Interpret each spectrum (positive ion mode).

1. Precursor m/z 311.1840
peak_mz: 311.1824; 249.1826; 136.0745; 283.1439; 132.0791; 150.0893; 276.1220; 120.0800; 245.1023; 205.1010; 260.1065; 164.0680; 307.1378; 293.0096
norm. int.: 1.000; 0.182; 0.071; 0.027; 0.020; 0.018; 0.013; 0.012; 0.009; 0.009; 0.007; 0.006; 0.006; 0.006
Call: Ion formula probably C15H28NaO5+. This ion alone may not settle the call. Retention time: 197 s.

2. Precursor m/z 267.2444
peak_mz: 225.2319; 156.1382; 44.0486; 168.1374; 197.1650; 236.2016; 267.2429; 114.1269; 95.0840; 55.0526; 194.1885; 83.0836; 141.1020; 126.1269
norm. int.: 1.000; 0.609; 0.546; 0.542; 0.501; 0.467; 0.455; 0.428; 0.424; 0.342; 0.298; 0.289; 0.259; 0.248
label: C14H29N2+; C9H18NO+; C2H6N+; C10H18NO+; -; -; C16H31N2O+ (precursor); C7H16N+; C7H11+; -; C13H24N+; -; C7H13N2O+; C8H16N+
Call: Ion C16H31N2O+, likely [M+H]+ of C16H30N2O; structure open. Estimated probability 0.80. Retention time: 195 s.

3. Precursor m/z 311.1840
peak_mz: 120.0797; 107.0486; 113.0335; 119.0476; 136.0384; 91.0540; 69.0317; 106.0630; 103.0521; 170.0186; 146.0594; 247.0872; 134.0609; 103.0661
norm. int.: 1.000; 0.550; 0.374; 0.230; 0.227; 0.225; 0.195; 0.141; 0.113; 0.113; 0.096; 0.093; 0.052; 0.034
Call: Small ions: 120.0797 C8H10N+, 91.0540 C7H7+. Often a marker: 120.0797 (phenylalanine immonium), 91.0540 (benzyl or tropylium); isomers are possible. Formula: undetermined. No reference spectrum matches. Retention time: 198 s.

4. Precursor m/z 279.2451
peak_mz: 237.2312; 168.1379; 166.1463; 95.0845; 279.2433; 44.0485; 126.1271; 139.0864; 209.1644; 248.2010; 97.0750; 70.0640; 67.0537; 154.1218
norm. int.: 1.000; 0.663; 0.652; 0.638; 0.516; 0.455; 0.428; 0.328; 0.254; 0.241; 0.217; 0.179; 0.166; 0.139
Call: Mass differences fit C2H2O to 237.2312. Small ions: 70.0640 C4H8N+, 67.0537 C5H7+, 44.0485 C2H6N+. Often a marker: 70.0640 (proline immonium); isomers are possible. Candidate ion formulas, none certain: C17H31N2O+ 0.45. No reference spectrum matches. Retention time: 204 s.

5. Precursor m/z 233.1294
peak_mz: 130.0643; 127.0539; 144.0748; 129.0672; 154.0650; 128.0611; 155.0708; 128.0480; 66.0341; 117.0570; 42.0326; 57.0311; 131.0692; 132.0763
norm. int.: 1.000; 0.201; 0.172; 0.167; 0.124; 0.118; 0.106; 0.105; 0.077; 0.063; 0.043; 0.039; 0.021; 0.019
label: C9H8N+; C10H7+; -; -; C11H8N+; C10H8+•; -; C9H6N+; C4H4N+; -; C2H4N+; -; -; -
Call: Ion C13H17N2O2+, likely [M+H]+ of C13H16N2O2; structure open. Estimated probability 0.79. Retention time: 197 s.

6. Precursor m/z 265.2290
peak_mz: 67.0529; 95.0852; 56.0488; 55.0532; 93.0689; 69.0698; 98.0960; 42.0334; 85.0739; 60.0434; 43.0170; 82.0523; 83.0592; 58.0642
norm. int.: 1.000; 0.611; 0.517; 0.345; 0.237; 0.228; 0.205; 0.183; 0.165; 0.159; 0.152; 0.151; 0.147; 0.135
label: C5H7+; C7H11+; C3H6N+; C4H7+; C7H9+; C5H9+; C6H12N+; C2H4N+; -; C2H6NO+; C2H3O+; -; C4H7N2+; C3H8N+
Call: Ion formula probably C16H29N2O+. Estimated probability 0.65. Retention time: 200 s.

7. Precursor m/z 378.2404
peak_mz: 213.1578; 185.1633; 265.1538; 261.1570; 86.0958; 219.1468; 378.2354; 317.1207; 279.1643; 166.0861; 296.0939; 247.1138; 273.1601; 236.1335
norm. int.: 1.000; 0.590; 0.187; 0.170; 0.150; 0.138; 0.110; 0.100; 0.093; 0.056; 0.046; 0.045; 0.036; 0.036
label: C11H21N2O2+; C10H21N2O+; C14H21N2O3+; C15H21N2O2+; C5H12N+; C13H19N2O+; C20H32N3O4+ (precursor); -; -; C9H12NO2+; -; -; -; -
Call: Tentatively Ile-Val-Phe, CCC(C)C(N)C(=O)NC(C(=O)NC(Cc1ccccc1)C(=O)O)C(C)C or a related isomer (C20H31N3O4, [M+H]+). Class: Polypeptides. Estimated probability 0.52. Retention time: 199 s.
Chance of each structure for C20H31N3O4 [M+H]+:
- 12% Ile-Val-Phe, CCC(C)C(N)C(=O)NC(C(=O)NC(Cc1ccccc1)C(=O)O)C(C)C
- 10% Leu-Val-Phe, CC(C)CC(N)C(=O)NC(C(=O)NC(Cc1ccccc1)C(=O)O)C(C)C
- 7% Val-Leu-Phe, CC(C)CC(NC(=O)C(N)C(C)C)C(=O)NC(Cc1ccccc1)C(=O)O
- 6% Val-Ile-Phe, CCC(C)C(NC(=O)C(N)C(C)C)C(=O)NC(Cc1ccccc1)C(=O)O
- 65% not listed

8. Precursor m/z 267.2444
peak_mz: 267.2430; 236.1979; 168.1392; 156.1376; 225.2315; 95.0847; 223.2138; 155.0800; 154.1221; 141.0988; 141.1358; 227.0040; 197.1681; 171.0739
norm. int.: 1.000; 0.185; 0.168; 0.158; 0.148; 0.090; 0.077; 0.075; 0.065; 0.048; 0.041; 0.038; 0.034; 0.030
label: C16H31N2O+ (precursor); C15H26NO+; -; C9H18NO+; C14H29N2+; C7H11+; -; -; C9H16NO+; -; -; -; -; -
Call: Ion C16H31N2O+, likely [M+H]+ of C16H30N2O; structure open. A better scan would help confirm this. Estimated probability 0.74. Retention time: 198 s.

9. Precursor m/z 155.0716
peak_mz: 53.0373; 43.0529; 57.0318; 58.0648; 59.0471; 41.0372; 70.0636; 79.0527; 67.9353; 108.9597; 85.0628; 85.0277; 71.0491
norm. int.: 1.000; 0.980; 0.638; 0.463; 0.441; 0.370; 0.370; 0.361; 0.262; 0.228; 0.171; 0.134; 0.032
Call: Formula: undetermined. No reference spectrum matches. Retention time: 195 s.

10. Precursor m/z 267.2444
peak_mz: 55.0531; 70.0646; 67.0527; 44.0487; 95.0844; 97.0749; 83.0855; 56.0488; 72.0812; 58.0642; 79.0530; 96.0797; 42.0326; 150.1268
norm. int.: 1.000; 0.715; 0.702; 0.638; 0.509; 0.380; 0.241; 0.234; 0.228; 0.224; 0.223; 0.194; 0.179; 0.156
label: C4H7+; C4H8N+; -; C2H6N+; C7H11+; C5H9N2+; C6H11+; C3H6N+; C4H10N+; C3H8N+; C6H7+; C6H10N+; C2H4N+; C10H16N+
Call: Ion C16H31N2O+, likely [M+H]+ of C16H30N2O; structure open. Estimated probability 0.79. Retention time: 195 s.

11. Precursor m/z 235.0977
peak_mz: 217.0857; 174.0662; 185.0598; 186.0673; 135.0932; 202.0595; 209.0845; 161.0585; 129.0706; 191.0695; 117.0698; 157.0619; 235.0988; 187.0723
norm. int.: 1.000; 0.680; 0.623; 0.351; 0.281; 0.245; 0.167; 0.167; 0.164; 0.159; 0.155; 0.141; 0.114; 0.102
label: C13H13O3+; C11H10O2+•; -; C12H10O2+•; -; -; -; C10H9O2+; -; C11H11O3+; C9H9+; -; -; -
Call: Composition C13H15O4+; not identified further. A better scan would help confirm this. Estimated probability 0.98. Retention time: 204 s.

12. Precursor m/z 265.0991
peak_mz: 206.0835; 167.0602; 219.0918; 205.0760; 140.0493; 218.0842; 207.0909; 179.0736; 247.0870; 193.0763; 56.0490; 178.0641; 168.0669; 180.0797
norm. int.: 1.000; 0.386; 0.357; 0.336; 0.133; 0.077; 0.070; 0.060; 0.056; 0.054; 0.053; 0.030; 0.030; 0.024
label: C14H10N2+•; C11H7N2+ (*c1nccc2c1[nH]c1ccccc12); -; C14H9N2+; C10H6N+; -; C14H11N2+; -; -; -; C3H6N+; -; -; -
Call: [M+H]+ of C16H12N2O2, probably Perlolyrine, OCc1ccc(-c2nccc3c2[nH]c2ccccc23)o1. Estimated probability 0.77. Retention time: 206 s.
Chance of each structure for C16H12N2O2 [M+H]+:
- 77% Perlolyrine, OCc1ccc(-c2nccc3c2[nH]c2ccccc23)o1
- 3% [2-(9H-pyrido[3,4-b]indol-1-yl)furan-3-yl]methanol, OCc1ccoc1-c1nccc2c1[nH]c1ccccc12
- 20% not listed

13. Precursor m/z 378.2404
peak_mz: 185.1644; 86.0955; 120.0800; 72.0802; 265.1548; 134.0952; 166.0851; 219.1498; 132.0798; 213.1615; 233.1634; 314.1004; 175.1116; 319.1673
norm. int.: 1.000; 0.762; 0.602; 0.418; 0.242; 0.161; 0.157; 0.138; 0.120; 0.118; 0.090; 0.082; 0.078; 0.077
label: C10H21N2O+; C5H12N+; C8H10N+; C4H10N+; C17H19N3+•; C9H12N+; C9H12NO2+; -; C9H10N+; C16H21+; C14H21N2O+; -; C12H15O+; -
Call: Tentatively Val-Ile-Phe, CCC(C)C(NC(=O)C(N)C(C)C)C(=O)NC(Cc1ccccc1)C(=O)O or a related isomer (C20H31N3O4, [M+H]+). Class: Polypeptides. Estimated probability 0.52. Retention time: 199 s.
Chance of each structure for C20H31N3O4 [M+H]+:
- 19% Val-Leu-Phe, CC(C)CC(NC(=O)C(N)C(C)C)C(=O)NC(Cc1ccccc1)C(=O)O
- 8% Val-Ile-Phe, CCC(C)C(NC(=O)C(N)C(C)C)C(=O)NC(Cc1ccccc1)C(=O)O
- 73% not listed

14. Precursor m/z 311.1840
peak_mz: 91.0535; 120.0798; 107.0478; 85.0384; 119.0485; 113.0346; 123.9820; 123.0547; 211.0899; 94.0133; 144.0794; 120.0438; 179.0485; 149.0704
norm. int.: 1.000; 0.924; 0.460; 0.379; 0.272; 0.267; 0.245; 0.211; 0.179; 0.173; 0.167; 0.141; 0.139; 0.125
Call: Small ions: 144.0794 C10H10N+, 120.0798 C8H10N+, 91.0535 C7H7+, 85.0384 C3H5N2O+. Often a marker: 120.0798 (phenylalanine immonium), 91.0535 (benzyl or tropylium); isomers are possible. Candidate ion formulas, none certain: C12H27N2O7+ 0.14. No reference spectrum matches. Retention time: 198 s.

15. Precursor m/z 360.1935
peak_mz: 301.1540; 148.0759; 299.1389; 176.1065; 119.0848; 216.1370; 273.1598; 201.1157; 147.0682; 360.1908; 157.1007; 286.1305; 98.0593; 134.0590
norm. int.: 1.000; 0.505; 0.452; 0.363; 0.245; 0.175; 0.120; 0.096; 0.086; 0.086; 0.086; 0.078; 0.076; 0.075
label: C17H21N2O3+; -; C17H19N2O3+; C11H14NO+; C9H11+; C14H18NO+; C16H21N2O2+; -; -; C19H26N3O4+ (precursor); C12H13+; -; C5H8NO+; C8H8NO+
Call: Ion formula probably C19H26N3O4+. A better scan would help confirm this. Estimated probability 0.74. Retention time: 202 s.

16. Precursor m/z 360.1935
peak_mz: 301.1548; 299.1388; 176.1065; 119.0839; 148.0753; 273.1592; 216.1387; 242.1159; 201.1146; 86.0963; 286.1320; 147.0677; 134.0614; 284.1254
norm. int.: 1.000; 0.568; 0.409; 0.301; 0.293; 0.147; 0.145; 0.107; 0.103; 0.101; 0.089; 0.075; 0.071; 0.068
label: -; C17H19N2O3+; C11H14NO+; C9H11+; C9H10NO+; C16H21N2O2+; -; C15H16NO2+; C13H15NO+•; C5H12N+; -; -; -; C17H18NO3+
Call: Ion formula probably C19H26N3O4+. A better scan would help confirm this. Estimated probability 0.76. Retention time: 203 s.

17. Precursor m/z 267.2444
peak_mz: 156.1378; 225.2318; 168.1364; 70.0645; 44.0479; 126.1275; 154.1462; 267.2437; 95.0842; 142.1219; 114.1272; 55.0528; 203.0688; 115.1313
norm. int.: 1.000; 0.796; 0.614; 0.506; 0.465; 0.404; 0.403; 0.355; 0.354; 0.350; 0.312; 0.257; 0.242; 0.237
label: C9H18NO+; C14H29N2+; C10H18NO+; C4H8N+; -; C8H16N+; -; C16H31N2O+ (precursor); C7H11+; C8H16NO+; C7H16N+; C4H7+; -; -
Call: Ion C16H31N2O+, likely [M+H]+ of C16H30N2O; structure open. Estimated probability 0.79. Retention time: 197 s.

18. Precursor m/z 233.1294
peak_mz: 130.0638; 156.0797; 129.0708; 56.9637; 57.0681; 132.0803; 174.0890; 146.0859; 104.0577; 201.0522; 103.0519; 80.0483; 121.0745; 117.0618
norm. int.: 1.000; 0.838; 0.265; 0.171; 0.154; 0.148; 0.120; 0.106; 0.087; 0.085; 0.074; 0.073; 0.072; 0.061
label: C9H8N+; C11H10N+; -; -; -; C9H10N+; -; -; -; -; -; C5H6N+; C7H9N2+; -
Call: Tentatively N-acetyl-l-tryptophanol, CC(=O)NC(CO)Cc1c[nH]c2ccccc12 (C13H16N2O2, [M+H]+). Class: Indoles and derivatives. Estimated probability 0.58. Retention time: 197 s.
Chance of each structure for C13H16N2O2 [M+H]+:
- 58% N-acetyl-l-tryptophanol, CC(=O)NC(CO)Cc1c[nH]c2ccccc12
- 42% not listed

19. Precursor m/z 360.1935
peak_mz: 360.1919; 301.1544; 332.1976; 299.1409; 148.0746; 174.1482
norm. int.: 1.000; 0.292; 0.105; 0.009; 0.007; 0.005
label: C19H26N3O4+ (precursor); C17H21N2O3+; -; -; -; -
Call: Ion formula probably C19H26N3O4+. Estimated probability 0.60. Retention time: 202 s.

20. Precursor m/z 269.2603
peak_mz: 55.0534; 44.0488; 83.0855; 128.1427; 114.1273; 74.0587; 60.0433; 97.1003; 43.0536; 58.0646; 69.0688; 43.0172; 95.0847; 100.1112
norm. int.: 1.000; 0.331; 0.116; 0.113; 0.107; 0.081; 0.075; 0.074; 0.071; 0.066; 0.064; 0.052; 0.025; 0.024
label: C4H7+; C2H6N+; C6H11+; C8H18N+; C7H16N+; C3H8NO+; C2H6NO+; C7H13+; C3H7+; C3H8N+; C5H9+; C2H3O+; -; -
Call: Ion C16H33N2O+, likely [M+H]+ of C16H32N2O; structure open. Estimated probability 0.86. Retention time: 206 s.

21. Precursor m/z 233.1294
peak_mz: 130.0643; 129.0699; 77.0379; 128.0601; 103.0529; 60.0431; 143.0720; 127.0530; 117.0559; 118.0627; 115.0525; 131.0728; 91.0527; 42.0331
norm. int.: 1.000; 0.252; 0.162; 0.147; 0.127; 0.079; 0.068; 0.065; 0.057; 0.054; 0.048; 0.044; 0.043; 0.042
label: C9H8N+; C10H9+; C6H5+; -; C8H7+; C2H6NO+; -; C10H7+; -; -; C9H7+; -; C7H7+; C2H4N+
Call: Tentatively N-acetyl-l-tryptophanol, CC(=O)NC(CO)Cc1c[nH]c2ccccc12 or a related isomer (C13H16N2O2, [M+H]+). Class: Indoles and derivatives. Estimated probability 0.52. Retention time: 194 s.
Chance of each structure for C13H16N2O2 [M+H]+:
- 41% N-acetyl-l-tryptophanol, CC(=O)NC(CO)Cc1c[nH]c2ccccc12
- 4% 2-amino-2-[3-(1H-indol-3-yl)oxetan-3-yl]ethanol, NC(CO)C1(c2c[nH]c3ccccc23)COC1
- 55% not listed

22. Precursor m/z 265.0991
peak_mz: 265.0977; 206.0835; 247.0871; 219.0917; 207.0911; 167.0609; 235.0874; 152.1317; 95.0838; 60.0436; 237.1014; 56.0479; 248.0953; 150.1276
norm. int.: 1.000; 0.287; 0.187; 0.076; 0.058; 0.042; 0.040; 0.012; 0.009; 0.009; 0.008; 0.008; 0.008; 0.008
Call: Mass differences fit CH2O2 to 219.0917. Candidate ion formulas, none certain: C15H18ClO2+ 0.14. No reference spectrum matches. Retention time: 206 s.

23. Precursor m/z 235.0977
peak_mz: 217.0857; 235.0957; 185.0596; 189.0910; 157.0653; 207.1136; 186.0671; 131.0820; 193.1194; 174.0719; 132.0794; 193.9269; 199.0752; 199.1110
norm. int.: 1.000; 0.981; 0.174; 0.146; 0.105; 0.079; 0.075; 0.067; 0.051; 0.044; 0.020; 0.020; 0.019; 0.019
label: C13H13O3+; C13H15O4+ (precursor); C12H9O2+; C12H13O2+; -; -; -; -; -; -; -; -; -; -
Call: Ion C13H15O4+, likely [M+H]+ of C13H14O4; structure open. Estimated probability 0.71. Retention time: 202 s.

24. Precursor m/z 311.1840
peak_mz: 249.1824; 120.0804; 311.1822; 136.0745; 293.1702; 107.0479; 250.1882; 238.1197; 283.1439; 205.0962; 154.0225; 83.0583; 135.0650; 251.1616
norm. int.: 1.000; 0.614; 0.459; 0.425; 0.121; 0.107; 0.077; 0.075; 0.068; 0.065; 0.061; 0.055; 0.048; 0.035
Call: Mass differences fit H2O to 293.1702. Small ions: 120.0804 C8H10N+. Often a marker: 120.0804 (phenylalanine immonium); isomers are possible. Formula: undetermined. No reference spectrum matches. Retention time: 197 s.

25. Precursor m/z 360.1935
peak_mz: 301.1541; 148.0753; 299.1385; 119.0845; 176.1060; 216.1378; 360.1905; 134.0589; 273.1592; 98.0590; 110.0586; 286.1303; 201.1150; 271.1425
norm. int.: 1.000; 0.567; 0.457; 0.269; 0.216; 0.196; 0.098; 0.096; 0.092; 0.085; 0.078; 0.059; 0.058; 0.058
label: C17H21N2O3+; C9H10NO+; C17H19N2O3+; C9H11+; C11H14NO+; C14H18NO+; C19H26N3O4+ (precursor); C8H8NO+; C16H21N2O2+; C5H8NO+; C6H8NO+; -; -; C16H19N2O2+
Call: Ion formula probably C19H26N3O4+. A better scan would help confirm this. Estimated probability 0.58. Retention time: 200 s.

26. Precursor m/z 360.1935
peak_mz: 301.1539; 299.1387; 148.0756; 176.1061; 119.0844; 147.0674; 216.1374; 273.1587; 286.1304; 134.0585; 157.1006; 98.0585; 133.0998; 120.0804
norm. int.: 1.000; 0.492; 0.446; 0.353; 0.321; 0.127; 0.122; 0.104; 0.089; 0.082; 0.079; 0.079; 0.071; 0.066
label: C17H21N2O3+; C17H19N2O3+; C9H10NO+; C11H14NO+; C9H11+; C9H9NO+•; C14H18NO+; C16H21N2O2+; -; C8H8NO+; C12H13+; C5H8NO+; C10H13+; C8H10N+
Call: Ion formula probably C19H26N3O4+. A better scan would help confirm this. Estimated probability 0.63. Retention time: 201 s.

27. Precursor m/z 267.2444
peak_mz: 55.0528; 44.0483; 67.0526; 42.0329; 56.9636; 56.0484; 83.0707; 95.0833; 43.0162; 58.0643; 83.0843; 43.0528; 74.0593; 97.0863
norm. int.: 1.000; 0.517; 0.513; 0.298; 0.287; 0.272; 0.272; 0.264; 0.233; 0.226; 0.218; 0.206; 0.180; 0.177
label: C4H7+; C2H6N+; -; C2H4N+; -; C3H6N+; -; -; -; C3H8N+; C6H11+; -; C3H8NO+; -
Call: Ion C16H31N2O+, likely [M+H]+ of C16H30N2O; structure open. Estimated probability 0.76. Retention time: 197 s.

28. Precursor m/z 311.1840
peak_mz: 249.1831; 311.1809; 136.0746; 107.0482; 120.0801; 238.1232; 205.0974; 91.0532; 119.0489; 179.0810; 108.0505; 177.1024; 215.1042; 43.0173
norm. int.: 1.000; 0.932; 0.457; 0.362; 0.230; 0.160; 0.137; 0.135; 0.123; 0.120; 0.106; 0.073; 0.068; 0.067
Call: Small ions: 120.0801 C8H10N+, 91.0532 C7H7+, 43.0173 C2H3O+. Often a marker: 120.0801 (phenylalanine immonium); isomers are possible. Formula: undetermined. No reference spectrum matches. Retention time: 198 s.

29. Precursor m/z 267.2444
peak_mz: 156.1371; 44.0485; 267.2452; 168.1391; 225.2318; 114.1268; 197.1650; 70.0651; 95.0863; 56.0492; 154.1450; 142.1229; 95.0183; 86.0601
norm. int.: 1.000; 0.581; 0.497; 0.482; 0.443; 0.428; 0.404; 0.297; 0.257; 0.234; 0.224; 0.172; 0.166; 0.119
label: C9H18NO+; C2H6N+; -; -; C14H29N2+; C7H16N+; -; C4H8N+; -; C3H6N+; -; -; -; C4H8NO+
Call: Ion C16H31N2O+, likely [M+H]+ of C16H30N2O; structure open. A better scan would help confirm this. Estimated probability 0.74. Retention time: 199 s.

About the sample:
Source: Aspergillus parvulus
MS platform: 6545 Q-TOF LC/MS
Study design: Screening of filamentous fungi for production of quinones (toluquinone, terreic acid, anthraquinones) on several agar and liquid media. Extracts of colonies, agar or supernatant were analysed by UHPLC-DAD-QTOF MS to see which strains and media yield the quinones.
Sample: medium: malt extract autolysate agar (Oxoid); strain: IBT 22039; setting: agar plate screening
Study: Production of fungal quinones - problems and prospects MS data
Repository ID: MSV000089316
